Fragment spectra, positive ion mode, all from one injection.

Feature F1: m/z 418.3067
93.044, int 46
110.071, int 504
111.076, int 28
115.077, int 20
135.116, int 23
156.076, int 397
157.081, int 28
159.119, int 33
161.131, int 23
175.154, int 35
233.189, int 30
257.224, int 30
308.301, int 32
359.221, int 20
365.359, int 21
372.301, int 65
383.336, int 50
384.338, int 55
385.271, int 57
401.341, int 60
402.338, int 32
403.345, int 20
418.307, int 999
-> Losses from the precursor: CH2O2 to 372.301. Ranked ion formulas (unconfirmed): C24H40N3O3+ (score 0.76, explains 50%). The first would be C24H39N3O3 as [M+H]+. Under C24H40N3O3+: fragments: 372.301 C23H38N3O+, 233.189 C16H25O+, 156.076 C6H10N3O2+, 135.116 C10H15+, 110.071 C5H8N3+, 93.044 C5H5N2+. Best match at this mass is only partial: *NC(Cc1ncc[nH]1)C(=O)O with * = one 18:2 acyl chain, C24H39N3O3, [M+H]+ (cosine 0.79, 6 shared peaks). tR 6.0 min.

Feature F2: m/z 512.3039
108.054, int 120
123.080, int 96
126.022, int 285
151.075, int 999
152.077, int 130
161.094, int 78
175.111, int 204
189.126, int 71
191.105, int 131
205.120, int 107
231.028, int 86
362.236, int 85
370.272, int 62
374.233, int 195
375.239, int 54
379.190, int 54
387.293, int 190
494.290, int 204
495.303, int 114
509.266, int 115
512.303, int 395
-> Ion C27H46NO6S+, likely [M+H]+ of C27H45NO6S; structure open. (p = 0.81). tR 6.2 min.
Annotated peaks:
512.303 precursor
387.293 C22H43O3S+ loss of C5H3NO3
370.272 C24H36NO2+ loss of C3H10O4S
362.236 C18H36NO4S+ loss of C9H10O2
231.028 C12H7O5+
175.111 C12H15O+
151.075 C9H11O2+
126.022 C2H8NO3S+
123.080 C8H11O+
Ranked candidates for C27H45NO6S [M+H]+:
Cc1c(O)cc2c(c1C)OC(C)(CCCC(C)CCCC(C)CCC(=O)NCCS(=O)(=O)O)CC2 (in silico): 17%
something else: 83%

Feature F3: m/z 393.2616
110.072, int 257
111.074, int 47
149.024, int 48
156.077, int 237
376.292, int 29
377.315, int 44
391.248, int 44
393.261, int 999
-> Ranked ion formulas (unconfirmed): C23H37O5+ (score 0.22, explains 71%). tR 6.3 min.

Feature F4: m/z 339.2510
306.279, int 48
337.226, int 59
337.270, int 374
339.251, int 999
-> Ion formula probably C18H36NaO4+. tR 6.4 min.

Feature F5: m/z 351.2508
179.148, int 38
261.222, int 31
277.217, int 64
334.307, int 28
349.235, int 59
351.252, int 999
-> Ion formula probably C19H36NaO4+. tR 6.4 min.

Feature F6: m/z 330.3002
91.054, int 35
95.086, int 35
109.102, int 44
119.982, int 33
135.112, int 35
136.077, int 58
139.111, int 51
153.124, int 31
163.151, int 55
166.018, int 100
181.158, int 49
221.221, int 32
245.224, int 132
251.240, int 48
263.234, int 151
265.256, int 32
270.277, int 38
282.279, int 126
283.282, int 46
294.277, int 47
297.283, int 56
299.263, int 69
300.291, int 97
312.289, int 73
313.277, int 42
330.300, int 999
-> The ion is C19H40NO3+. tR 6.5 min.

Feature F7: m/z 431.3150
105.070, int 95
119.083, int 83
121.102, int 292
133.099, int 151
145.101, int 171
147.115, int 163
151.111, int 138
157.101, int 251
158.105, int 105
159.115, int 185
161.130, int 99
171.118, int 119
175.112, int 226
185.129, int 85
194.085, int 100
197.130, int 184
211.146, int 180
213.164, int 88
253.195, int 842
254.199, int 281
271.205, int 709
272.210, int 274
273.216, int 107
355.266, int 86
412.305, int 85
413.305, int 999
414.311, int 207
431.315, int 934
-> Low-mass fragments fit 157.101 C12H13+, 145.101 C11H13+, 105.070 C8H9+. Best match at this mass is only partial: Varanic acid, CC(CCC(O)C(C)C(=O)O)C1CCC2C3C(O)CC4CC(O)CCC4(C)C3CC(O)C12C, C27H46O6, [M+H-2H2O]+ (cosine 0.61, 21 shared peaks). tR 6.7 min.

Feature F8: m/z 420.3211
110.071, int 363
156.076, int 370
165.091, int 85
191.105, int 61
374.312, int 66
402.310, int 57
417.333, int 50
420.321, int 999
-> A weak lead: FA 18:1 amide of histidine, C24H41N3O3, [M+H]+. (p = 0.51). tR 6.7 min.
Annotated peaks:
420.321 precursor
402.310 C24H40N3O2+ loss of H2O
191.105 C10H13N3O+•
165.091 C10H13O2+
156.076 C6H10N3O2+
110.071 C5H8N3+

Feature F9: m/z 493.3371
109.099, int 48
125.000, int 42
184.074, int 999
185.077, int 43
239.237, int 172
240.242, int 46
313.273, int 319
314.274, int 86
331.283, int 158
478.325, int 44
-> Losses from the precursor: C6H10O5 to 331.283, C6H12O6 to 313.273. tR 6.7 min.

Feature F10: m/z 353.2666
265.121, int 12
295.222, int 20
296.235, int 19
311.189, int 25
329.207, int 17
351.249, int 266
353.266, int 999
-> Ion formula probably C19H38NaO4+. tR 6.9 min.

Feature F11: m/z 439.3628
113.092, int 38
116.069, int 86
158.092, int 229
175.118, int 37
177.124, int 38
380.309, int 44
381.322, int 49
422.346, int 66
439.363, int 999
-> A weak lead: FA 18:1 amide of arginine, C24H46N4O3, [M+H]+. (p = 0.66). tR 6.9 min.
Annotated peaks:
439.363 precursor
381.322 C21H41N4O2+ loss of C3H6O
177.124 C7H17N2O3+
175.118 C6H15N4O2+
158.092 C6H12N3O2+

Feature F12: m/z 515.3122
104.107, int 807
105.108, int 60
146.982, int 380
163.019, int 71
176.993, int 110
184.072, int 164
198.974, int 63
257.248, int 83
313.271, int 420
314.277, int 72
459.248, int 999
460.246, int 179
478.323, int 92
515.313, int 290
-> Losses from the precursor: C4H8 to 459.248. Low-mass fragments fit 104.107 C5H14NO+. Possible markers: 104.107 (choline). tR 6.9 min.

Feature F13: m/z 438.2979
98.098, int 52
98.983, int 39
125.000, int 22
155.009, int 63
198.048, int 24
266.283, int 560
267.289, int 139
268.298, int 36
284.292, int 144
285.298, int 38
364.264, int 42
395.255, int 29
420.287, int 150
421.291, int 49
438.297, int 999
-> Losses from the precursor: H2O to 420.287. Ranked ion formulas (unconfirmed): C23H40N3O5+ (score 0.10, explains 51%). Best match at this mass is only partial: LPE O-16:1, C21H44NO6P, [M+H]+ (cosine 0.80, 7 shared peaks). tR 7.1 min.

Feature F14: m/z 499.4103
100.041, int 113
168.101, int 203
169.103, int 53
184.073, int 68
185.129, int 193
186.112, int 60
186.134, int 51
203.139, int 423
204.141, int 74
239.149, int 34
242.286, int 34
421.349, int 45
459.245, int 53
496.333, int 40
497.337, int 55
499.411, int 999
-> Ranked ion formulas (unconfirmed): C28H55N2O5+ (score 0.25, explains 47%). tR 7.1 min.

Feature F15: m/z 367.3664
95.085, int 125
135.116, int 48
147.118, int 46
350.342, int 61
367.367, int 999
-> Ion formula probably C23H47N2O+. (p = 0.53). tR 7.2 min.
Annotated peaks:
367.367 precursor
350.342 C23H44NO+ loss of NH3
147.118 C11H15+
135.116 C10H15+
95.085 C7H11+

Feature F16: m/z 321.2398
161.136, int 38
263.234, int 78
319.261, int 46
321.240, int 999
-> The ion is C18H34NaO3+. tR 7.4 min.

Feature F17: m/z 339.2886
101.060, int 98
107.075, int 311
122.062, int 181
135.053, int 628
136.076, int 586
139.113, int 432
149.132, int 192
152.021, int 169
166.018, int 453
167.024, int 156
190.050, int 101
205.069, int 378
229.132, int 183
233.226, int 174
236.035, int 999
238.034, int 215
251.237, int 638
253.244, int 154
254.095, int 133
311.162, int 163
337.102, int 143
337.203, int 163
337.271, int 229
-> Low-mass fragments fit 149.132 C11H17+, 136.076 C8H10NO+, 101.060 C5H9O2+. Possible markers: 136.076 (tyrosine immonium). tR 7.4 min.

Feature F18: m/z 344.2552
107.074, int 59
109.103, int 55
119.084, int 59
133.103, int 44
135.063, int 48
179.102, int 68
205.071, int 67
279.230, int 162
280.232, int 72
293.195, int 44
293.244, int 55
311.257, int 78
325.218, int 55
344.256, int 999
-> The ion is C20H35NNaO2+. This ion alone may not settle the call. tR 7.4 min.

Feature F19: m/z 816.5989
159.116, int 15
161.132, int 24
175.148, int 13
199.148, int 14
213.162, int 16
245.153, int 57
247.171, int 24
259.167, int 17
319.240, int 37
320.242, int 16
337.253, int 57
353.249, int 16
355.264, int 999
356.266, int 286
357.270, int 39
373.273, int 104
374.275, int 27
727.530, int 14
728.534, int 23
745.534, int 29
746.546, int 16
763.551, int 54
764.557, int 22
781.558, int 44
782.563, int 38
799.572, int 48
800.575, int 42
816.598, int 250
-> Ion C48H82NO9+, likely [M+NH4]+ of C48H78O9; structure open. (p = 0.71). tR 7.4 min.
Annotated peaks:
816.598 precursor
799.572 C48H79O9+ loss of NH3
781.558 C48H77O8+ loss of H2O + NH3
763.551 C48H75O7+ loss of 2 H2O + NH3
373.273 C24H37O3+
355.264 C24H35O2+
337.253 C24H33O+
245.153 C16H21O2+
Ranked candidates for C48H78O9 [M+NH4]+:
CC(CCC(=O)OC1CCC2(C)C(C1)CC(O)C1C2CC(O)C2(C)C(C(C)CCC(=O)O)CCC12)C1CCC2C3C(O)CC4CC(O)CCC4(C)C3CC(O)C12C: 27%
CC(CCC(=O)OC(=O)CCC(C)C1CCC2C3C(O)CC4CC(O)CCC4(C)C3CC(O)C12C)C1CCC2C3C(O)CC4CC(O)CCC4(C)C3CC(O)C12C: 9%
CC(CCC(=O)O)C1CCC2C3C(O)CC4CCCC(C5CC(O)CC6CC(O)C7C8CCC(C(C)CCC(=O)O)C8(C)C(O)CC7C65C)C4(C)C3CC(O)C12C: 6%
something else: 58%

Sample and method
Organism: Homo sapiens
MS platform: maXis
Study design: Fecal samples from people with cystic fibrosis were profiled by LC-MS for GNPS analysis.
Sample metadata: clinical group: cystic fibrosis; material: feces
Project: CF Fecal study
Keywords: cystic fibrosis, fecal
Repository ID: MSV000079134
